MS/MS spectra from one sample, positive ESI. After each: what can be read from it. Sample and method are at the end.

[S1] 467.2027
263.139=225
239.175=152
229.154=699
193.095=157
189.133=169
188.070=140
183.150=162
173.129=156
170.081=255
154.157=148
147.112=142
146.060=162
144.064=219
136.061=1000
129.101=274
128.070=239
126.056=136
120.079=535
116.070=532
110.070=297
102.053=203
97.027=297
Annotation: Small ions: 154.157 C10H20N+, 116.070 C5H10NO2+, 102.053 C4H8NO2+. Retention time: 329 s.

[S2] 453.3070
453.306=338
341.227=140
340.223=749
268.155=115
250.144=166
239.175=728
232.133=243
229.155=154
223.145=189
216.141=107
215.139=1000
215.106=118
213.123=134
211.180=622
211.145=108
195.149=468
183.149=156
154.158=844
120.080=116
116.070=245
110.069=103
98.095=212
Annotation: C23H41N4O5+; most likely C23H40N4O5 as [M+H]+. No structure assigned. Retention time: 332 s.
Assigned peaks: 98.095 C6H12N+; 110.069 C5H8N3+; 116.070 C5H10NO2+; 154.158 C10H20N+; 183.149 C10H19N2O+; 195.149 C11H19N2O+; 211.180 C12H23N2O+; 213.123 C10H17N2O3+; 215.106 C14H15O2+; 215.139 C10H19N2O3+; 232.133 C14H18NO2+; 239.175 C13H23N2O2+; 250.144 C14H20NO3+; 268.155 C14H22NO4+; 453.306 C23H41N4O5+ (precursor)

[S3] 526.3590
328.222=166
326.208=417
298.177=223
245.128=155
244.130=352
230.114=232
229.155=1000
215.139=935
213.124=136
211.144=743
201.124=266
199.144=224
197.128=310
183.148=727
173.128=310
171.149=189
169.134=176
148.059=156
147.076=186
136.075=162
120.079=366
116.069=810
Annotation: Ion formula probably C26H48N5O6+. This scan alone may not settle the call. Retention time: 328 s.
Assigned peaks: 116.069 C5H10NO2+; 136.075 C8H10NO+; 147.076 C5H11N2O3+; 169.134 C9H17N2O+; 171.149 C9H19N2O+; 173.128 C8H17N2O2+; 183.148 C10H19N2O+; 197.128 C10H17N2O2+; 199.144 C10H19N2O2+; 201.124 C9H17N2O3+; 215.139 C10H19N2O3+; 298.177 C14H24N3O4+; 326.208 C16H28N3O4+; 328.222 C16H30N3O4+

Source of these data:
Sample origin: Photorhabdus or Xenorhabdus
Mass spectrometer: impact
Preparation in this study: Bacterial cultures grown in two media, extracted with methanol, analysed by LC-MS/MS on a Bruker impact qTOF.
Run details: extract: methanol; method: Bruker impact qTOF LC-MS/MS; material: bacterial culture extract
Dataset: PhotoXeno Thai screen
Keywords: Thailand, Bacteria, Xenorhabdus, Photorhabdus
